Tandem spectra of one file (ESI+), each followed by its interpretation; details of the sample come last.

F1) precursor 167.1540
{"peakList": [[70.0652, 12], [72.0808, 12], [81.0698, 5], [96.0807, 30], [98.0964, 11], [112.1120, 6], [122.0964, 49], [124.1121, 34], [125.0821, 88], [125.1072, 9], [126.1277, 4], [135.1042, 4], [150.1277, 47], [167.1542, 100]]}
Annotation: The ion is C10H19N2+. Class: Organonitrogen compounds. It comes off at 1.6 min.
Peak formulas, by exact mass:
  70.0652 C4H8N+
  72.0808 C4H10N+
  81.0698 C6H9+
  96.0807 C6H10N+
  98.0964 C6H12N+
  112.1120 C7H14N+
  122.0964 C8H12N+
  124.1121 C8H14N+
  125.1072 C7H13N2+
  126.1277 C8H16N+
  150.1277 C10H16N+
  167.1542 C10H19N2+ (precursor)

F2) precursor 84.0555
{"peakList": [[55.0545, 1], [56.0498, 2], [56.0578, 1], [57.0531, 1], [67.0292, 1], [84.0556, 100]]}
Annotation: Ion C3H6N3+, likely [M+H]+ of C3H5N3; structure open. It comes off at 1.2 min.

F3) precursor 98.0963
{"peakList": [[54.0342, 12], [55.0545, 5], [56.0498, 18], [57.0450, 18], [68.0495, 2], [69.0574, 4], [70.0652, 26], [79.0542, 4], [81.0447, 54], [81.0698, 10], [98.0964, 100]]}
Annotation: Ion C6H12N+, likely [M+H]+ of C6H11N; structure open. It comes off at 1.5 min.

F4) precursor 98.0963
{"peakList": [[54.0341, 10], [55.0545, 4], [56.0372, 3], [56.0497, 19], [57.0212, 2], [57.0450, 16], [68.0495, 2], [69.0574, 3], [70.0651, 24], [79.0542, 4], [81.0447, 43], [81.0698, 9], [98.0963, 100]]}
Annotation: Ion C6H12N+, likely [M+H]+ of C6H11N; structure open. The spectrum may be mixed. It comes off at 1.2 min.
Peak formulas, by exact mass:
  54.0341 C3H4N+
  55.0545 C4H7+
  56.0497 C3H6N+
  68.0495 C4H6N+
  70.0651 C4H8N+
  81.0698 C6H9+
  98.0963 C6H12N+ (precursor)

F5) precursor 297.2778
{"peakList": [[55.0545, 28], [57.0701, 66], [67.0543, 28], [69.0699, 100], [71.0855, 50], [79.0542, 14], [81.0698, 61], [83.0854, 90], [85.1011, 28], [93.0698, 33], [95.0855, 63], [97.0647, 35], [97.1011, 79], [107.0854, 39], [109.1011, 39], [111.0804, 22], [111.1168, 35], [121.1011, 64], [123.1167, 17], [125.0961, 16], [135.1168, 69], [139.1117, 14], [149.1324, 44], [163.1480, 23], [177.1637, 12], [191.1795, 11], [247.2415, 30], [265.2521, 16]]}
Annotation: A weak lead: FA 18:1 methyl ester, C19H36O2, [M+H]+. It comes off at 1.2 min.
Peak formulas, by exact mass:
  55.0545 C4H7+
  57.0701 C4H9+
  67.0543 C5H7+
  69.0699 C5H9+
  71.0855 C5H11+
  79.0542 C6H7+
  81.0698 C6H9+
  83.0854 C6H11+
  85.1011 C6H13+
  93.0698 C7H9+
  95.0855 C7H11+
  97.0647 C6H9O+
  97.1011 C7H13+
  107.0854 C8H11+
  109.1011 C8H13+
  111.0804 C7H11O+
  111.1168 C8H15+
  121.1011 C9H13+
  123.1167 C9H15+
  125.0961 C8H13O+
  135.1168 C10H15+
  139.1117 C9H15O+
  149.1324 C11H17+
  163.1480 C12H19+
  247.2415 C18H31+
  265.2521 C18H33O+

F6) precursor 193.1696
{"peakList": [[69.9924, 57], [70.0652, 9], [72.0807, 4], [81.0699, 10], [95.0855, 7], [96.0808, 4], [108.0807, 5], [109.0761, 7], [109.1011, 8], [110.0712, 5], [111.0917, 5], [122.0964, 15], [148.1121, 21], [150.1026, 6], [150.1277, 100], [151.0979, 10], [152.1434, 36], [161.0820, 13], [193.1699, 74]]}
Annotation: Tentative composition C12H21N2+. It comes off at 1.3 min.
Peak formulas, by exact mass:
  70.0652 C4H8N+
  72.0807 C4H10N+
  81.0699 C6H9+
  95.0855 C7H11+
  96.0808 C6H10N+
  108.0807 C7H10N+
  109.0761 C6H9N2+
  109.1011 C8H13+
  111.0917 C6H11N2+
  122.0964 C8H12N+
  148.1121 C10H14N+
  150.1277 C10H16N+
  152.1434 C10H18N+
  193.1699 C12H21N2+ (precursor)
Ranked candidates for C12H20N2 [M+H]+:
  Tremorine, C(#CCN1CCCC1)CN1CCCC1, p=0.10
  C=CNCC1NCCC2CCC=C1C2, p=0.05
  none of these, p=0.85

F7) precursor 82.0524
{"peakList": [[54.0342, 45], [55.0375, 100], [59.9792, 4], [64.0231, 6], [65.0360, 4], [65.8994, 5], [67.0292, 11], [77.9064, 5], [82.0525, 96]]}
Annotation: Low-mass fragments fit 67.0292 C3H3N2+, 54.0342 C3H4N+. It comes off at 1.4 min.

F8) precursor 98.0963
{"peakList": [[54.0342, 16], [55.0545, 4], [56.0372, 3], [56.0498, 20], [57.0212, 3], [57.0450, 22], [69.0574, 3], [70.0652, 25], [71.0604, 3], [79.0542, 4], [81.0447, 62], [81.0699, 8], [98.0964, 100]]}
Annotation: Ion C6H12N+, likely [M+H]+ of C6H11N; structure open. It comes off at 1.7 min.

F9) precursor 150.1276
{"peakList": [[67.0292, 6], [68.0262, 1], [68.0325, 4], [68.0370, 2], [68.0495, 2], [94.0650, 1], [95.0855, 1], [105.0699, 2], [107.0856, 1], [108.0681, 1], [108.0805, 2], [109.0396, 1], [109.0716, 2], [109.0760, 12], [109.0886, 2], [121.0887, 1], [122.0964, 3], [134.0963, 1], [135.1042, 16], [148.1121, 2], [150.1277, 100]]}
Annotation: The ion is C10H16N+. It comes off at 1.1 min.

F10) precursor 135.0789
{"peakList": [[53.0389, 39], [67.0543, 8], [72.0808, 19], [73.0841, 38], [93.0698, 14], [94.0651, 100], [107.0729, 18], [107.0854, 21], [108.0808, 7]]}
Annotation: Mass differences fit CO to 107.0854, C2H2O to 93.0698. Low-mass fragments fit 107.0854 C8H11+, 94.0651 C6H8N+, 93.0698 C7H9+, 67.0543 C5H7+, 53.0389 C4H5+. It comes off at 1.3 min.

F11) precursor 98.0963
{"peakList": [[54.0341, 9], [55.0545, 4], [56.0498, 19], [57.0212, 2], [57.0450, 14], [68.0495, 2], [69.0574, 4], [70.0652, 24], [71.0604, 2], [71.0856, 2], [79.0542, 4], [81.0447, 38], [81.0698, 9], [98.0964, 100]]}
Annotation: Ion C6H12N+, likely [M+H]+ of C6H11N; structure open. It comes off at 1.6 min.
Peak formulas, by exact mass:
  54.0341 C3H4N+
  55.0545 C4H7+
  56.0498 C3H6N+
  68.0495 C4H6N+
  70.0652 C4H8N+
  71.0856 C5H11+
  81.0698 C6H9+
  98.0964 C6H12N+ (precursor)

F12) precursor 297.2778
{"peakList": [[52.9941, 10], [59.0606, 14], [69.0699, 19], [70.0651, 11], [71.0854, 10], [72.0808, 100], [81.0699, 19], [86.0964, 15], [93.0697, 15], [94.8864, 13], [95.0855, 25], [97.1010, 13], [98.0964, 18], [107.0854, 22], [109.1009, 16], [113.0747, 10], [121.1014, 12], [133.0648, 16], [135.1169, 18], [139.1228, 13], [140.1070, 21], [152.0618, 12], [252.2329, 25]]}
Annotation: Low-mass fragments fit 109.1009 C8H13+, 97.1010 C7H13+, 95.0855 C7H11+, 93.0697 C7H9+, 86.0964 C5H12N+, 81.0699 C6H9+, 72.0808 C4H10N+, 71.0854 C5H11+, 70.0651 C4H8N+, 69.0699 C5H9+, 59.0606 C2H7N2+. It comes off at 1.3 min.

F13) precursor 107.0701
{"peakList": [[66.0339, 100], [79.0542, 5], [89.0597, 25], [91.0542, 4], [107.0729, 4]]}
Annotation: The ion is C4H11O3+. Much of the strong signal is not assigned to this ion. It comes off at 1.7 min.

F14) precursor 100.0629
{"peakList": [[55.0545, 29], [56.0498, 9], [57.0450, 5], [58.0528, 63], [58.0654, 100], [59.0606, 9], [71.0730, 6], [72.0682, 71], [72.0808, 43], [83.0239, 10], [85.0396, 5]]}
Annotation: Mass differences fit CO to 72.0682, C2H2O to 58.0528. Low-mass fragments fit 59.0606 C2H7N2+, 58.0654 C3H8N+, 57.0450 C2H5N2+, 56.0498 C3H6N+, 55.0545 C4H7+. It comes off at 1.2 min.

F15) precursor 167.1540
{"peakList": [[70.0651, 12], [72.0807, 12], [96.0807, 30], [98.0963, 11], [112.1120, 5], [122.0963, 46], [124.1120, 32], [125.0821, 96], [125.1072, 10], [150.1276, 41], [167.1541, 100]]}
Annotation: The ion is C10H19N2+. Class: Organonitrogen compounds. It comes off at 1.5 min.
Peak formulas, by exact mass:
  70.0651 C4H8N+
  72.0807 C4H10N+
  96.0807 C6H10N+
  98.0963 C6H12N+
  112.1120 C7H14N+
  122.0963 C8H12N+
  124.1120 C8H14N+
  125.1072 C7H13N2+
  150.1276 C10H16N+
  167.1541 C10H19N2+ (precursor)

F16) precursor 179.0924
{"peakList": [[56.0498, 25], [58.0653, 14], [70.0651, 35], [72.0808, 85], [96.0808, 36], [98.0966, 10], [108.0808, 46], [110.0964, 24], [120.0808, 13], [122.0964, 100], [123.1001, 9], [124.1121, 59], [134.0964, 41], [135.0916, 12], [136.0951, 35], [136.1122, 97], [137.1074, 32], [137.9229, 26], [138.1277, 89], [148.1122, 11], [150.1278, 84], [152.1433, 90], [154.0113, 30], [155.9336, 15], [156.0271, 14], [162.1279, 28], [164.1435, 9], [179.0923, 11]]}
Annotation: Low-mass fragments fit 135.0916 C8H11N2+, 134.0964 C9H12N+, 124.1121 C8H14N+, 122.0964 C8H12N+, 120.0808 C8H10N+, 110.0964 C7H12N+, 108.0808 C7H10N+, 96.0808 C6H10N+, 72.0808 C4H10N+, 70.0651 C4H8N+, 58.0653 C3H8N+, 56.0498 C3H6N+. It comes off at 1.3 min.

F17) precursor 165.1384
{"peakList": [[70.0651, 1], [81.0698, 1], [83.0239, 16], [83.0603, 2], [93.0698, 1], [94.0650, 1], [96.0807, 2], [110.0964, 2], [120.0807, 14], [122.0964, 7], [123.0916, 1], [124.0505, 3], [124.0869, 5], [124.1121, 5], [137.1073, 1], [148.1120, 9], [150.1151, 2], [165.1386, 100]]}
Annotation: The ion is C10H17N2+. It comes off at 1.3 min.
Peak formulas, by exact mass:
  70.0651 C4H8N+
  81.0698 C6H9+
  83.0603 C4H7N2+
  93.0698 C7H9+
  94.0650 C6H8N+
  96.0807 C6H10N+
  110.0964 C7H12N+
  120.0807 C8H10N+
  122.0964 C8H12N+
  123.0916 C7H11N2+
  124.1121 C8H14N+
  137.1073 C8H13N2+
  148.1120 C10H14N+
  165.1386 C10H17N2+ (precursor)

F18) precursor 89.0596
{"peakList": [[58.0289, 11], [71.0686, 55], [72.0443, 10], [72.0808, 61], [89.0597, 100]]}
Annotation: The ion is C4H9O2+. Another ion of the same compound would help confirm this. It comes off at 1.3 min.

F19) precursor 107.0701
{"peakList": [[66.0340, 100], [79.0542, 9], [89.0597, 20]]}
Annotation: The ion is C4H11O3+. Much of the strong signal is not assigned to this ion. It comes off at 1.2 min.

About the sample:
Sample origin: Mus musculus
Mass spectrometer: Thermo Exactive Plus Orbitrap
Method: HILIC, positive mode
Treatment: LPS
Time: 9 h
Material: bone marrow-derived macrophages
Genotype: wild type
Run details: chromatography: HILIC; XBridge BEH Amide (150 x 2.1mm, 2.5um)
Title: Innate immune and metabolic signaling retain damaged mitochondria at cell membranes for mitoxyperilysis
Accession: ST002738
